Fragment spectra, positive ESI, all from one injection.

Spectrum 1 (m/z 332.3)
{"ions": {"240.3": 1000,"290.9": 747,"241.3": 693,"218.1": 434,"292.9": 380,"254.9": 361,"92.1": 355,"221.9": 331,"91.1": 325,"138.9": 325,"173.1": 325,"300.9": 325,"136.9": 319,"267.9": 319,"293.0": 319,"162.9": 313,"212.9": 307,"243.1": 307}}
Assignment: Ion formula probably C23H42N+. This scan alone may not settle the call. Retention 6.7 min.

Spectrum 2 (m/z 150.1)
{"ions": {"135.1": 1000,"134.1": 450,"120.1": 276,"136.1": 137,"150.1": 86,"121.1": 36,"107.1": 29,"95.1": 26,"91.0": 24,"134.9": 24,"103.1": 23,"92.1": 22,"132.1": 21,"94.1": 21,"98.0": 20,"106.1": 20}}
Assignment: Ion formula probably C10H16N+. This scan alone may not settle the call. Retention 6.8 min.

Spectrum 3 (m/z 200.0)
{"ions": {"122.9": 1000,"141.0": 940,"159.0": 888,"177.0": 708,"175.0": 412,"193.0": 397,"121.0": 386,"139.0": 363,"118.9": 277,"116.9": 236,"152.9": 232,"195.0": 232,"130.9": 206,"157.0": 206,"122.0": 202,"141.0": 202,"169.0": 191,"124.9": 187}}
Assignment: Reads as inorganic or metal-containing ion. Retention 6.8 min.

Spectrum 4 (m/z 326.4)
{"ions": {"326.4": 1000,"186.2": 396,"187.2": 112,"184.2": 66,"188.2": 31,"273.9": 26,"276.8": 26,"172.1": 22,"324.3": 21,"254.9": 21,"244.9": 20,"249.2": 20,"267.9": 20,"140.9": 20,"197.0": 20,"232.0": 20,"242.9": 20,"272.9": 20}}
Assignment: [M]+ of C22H48N; a weak lead is Didecyl-dimethylammonium, CCCCCCCCCC[N+](C)(C)CCCCCCCCCC or something close to it. This scan alone may not settle the call. Retention 7.0 min.
Ranked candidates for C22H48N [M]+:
0.54 Didecyl-dimethylammonium, CCCCCCCCCC[N+](C)(C)CCCCCCCCCC
0.46 other

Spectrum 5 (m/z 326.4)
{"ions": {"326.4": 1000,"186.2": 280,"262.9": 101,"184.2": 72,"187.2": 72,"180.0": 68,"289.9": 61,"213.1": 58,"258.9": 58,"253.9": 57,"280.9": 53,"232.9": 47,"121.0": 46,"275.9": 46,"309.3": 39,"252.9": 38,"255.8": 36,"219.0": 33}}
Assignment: [M]+ of C22H48N; a weak lead is Didecyl-dimethylammonium, CCCCCCCCCC[N+](C)(C)CCCCCCCCCC or something close to it. Retention 7.0 min.

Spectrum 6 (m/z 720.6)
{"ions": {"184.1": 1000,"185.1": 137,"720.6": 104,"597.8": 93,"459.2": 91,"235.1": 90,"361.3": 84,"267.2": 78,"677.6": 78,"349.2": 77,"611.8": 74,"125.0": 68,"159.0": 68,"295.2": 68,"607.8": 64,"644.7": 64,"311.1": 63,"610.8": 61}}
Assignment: Likely the lipid PC O-32:0 (C40H82NO7P, [M+H]+). Retention 7.3 min.

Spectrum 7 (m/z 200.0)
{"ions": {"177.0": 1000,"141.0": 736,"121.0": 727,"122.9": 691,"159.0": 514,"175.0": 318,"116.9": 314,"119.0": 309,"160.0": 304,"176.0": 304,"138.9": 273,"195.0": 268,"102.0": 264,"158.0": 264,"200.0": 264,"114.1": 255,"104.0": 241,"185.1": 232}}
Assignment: Reads as inorganic or metal-containing ion. Retention 7.4 min.

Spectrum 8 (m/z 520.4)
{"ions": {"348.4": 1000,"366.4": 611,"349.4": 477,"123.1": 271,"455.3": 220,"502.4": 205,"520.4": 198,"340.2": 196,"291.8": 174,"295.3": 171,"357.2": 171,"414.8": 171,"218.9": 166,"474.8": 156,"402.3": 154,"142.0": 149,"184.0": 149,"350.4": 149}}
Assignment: The ion is C27H55NO6P+. This scan alone may not settle the call. Retention 7.7 min.

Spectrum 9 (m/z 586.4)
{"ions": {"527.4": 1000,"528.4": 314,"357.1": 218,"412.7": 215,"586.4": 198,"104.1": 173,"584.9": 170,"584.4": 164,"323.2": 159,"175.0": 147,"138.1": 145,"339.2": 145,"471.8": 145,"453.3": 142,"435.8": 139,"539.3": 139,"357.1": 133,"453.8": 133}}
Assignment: Ion formula probably C30H62NNaO6P+. This ion alone may not settle the call. Retention 8.0 min.

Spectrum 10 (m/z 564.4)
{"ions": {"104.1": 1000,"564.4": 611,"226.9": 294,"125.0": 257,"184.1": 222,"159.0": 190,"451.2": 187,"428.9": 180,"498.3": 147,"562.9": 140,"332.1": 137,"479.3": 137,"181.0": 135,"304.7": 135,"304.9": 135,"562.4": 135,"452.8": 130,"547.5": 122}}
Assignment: Ion formula probably C30H63NO6P+. This scan alone may not settle the call. Retention 8.0 min.

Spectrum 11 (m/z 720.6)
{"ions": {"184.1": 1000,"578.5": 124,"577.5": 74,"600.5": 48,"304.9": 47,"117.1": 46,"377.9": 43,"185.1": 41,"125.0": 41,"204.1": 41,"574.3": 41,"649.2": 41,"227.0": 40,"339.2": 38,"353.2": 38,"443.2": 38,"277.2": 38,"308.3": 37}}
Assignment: A weak lead: PC O-32:0, C40H82NO7P, [M+H]+. This scan alone may not settle the call. Retention 8.5 min.

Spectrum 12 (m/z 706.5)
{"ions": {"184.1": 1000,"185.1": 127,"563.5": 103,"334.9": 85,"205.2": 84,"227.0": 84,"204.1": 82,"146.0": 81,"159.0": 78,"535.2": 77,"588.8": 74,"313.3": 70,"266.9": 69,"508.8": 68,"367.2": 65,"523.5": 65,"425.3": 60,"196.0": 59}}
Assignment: A weak lead: PC 30:0, C38H76NO8P, [M+H]+. This scan alone may not settle the call. Retention 8.5 min.

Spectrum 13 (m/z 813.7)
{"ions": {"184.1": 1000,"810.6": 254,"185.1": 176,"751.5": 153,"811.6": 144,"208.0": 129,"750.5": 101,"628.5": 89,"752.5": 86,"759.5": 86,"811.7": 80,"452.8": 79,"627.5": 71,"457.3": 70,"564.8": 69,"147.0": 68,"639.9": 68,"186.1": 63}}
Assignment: A weak lead: SM 42:2;O2, C47H93N2O6P, [M+H]+. Retention 8.6 min.

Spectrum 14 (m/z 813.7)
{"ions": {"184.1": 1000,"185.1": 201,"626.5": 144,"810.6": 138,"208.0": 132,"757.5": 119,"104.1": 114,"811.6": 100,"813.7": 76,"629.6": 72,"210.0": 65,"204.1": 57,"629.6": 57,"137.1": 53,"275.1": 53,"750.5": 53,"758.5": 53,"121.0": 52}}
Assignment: A weak lead: SM 42:2;O2, C47H93N2O6P, [M+H]+. This scan alone may not settle the call. Retention 8.8 min.

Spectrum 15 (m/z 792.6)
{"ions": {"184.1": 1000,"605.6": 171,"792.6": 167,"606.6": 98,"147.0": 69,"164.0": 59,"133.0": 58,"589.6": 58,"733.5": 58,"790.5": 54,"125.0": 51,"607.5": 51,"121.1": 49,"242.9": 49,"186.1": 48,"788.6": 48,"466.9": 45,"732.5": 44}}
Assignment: Likely the lipid PC O-38:6 (C46H82NO7P, [M+H]+). Retention 9.0 min.

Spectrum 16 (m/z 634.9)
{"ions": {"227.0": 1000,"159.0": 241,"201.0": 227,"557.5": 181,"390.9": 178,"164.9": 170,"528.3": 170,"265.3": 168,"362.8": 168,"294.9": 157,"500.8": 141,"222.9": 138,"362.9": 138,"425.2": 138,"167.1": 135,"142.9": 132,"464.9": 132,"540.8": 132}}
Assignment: Reads as inorganic or metal-containing ion. Retention 9.3 min.

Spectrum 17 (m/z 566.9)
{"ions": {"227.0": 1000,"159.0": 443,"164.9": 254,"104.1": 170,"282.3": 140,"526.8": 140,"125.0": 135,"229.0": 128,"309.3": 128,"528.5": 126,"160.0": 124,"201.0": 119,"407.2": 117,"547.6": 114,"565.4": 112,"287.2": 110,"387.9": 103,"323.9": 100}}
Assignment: Reads as inorganic or metal-containing ion. Retention 9.3 min.

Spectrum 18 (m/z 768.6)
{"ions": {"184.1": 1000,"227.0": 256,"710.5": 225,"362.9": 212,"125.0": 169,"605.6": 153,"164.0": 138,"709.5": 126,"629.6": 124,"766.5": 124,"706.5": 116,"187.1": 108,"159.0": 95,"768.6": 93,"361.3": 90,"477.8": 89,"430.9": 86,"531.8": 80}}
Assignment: Ion formula probably C44H83NO7P+. Retention 9.3 min.

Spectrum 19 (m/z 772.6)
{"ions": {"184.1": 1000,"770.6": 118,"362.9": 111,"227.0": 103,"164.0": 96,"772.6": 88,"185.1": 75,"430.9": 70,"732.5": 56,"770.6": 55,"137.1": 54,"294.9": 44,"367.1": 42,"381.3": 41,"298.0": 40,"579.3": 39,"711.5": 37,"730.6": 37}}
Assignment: Likely the lipid PC O-36:2 (C44H86NO7P, [M+H]+). Retention 9.3 min.

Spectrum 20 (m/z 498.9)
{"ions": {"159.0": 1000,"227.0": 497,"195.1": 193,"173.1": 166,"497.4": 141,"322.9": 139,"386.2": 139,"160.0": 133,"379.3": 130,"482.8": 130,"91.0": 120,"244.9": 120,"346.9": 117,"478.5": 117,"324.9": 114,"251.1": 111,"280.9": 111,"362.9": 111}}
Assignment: Reads as inorganic or metal-containing ion. Retention 9.3 min.

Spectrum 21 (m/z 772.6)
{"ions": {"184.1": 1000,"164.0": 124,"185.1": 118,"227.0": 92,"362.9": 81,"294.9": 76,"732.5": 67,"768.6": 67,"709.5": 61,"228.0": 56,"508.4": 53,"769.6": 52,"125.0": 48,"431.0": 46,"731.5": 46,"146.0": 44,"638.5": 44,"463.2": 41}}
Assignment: Likely the lipid PC O-36:2 (C44H86NO7P, [M+H]+). Retention 9.4 min.

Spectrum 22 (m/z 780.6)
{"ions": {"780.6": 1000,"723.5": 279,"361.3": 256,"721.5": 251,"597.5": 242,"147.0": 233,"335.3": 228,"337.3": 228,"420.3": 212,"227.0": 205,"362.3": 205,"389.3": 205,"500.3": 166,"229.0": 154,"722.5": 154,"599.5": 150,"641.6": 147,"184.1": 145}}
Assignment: Ion formula probably C44H79NO8P+. This scan alone may not settle the call. Retention 9.5 min.

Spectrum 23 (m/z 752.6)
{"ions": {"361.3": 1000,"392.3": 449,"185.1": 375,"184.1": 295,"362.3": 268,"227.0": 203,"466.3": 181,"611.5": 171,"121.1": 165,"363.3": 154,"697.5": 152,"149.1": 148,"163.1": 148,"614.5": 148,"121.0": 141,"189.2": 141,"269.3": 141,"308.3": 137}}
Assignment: Ion formula probably C43H79NO7P+. This scan alone may not settle the call. Retention 9.5 min.

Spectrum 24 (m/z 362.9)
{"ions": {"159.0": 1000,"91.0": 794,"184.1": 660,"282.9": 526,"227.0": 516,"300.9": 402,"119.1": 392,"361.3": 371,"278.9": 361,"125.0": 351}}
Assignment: Reads as inorganic or metal-containing ion. Retention 9.5 min.

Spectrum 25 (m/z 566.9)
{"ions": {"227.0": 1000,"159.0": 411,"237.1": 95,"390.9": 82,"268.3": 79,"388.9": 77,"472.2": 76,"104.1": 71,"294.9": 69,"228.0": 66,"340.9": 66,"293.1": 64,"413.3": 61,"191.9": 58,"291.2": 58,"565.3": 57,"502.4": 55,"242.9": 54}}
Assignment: Likely salt cluster ion: C8O8F12Na5+. This scan alone may not settle the call. Retention 9.5 min.

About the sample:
Species: Homo sapiens
Acquired on: maXis
This injection: clinical group: cystic fibrosis; extract: ethyl acetate then methanol; method: Bruker maXis qTOF, positive mode, LC-MS/MS; material: sputum
Data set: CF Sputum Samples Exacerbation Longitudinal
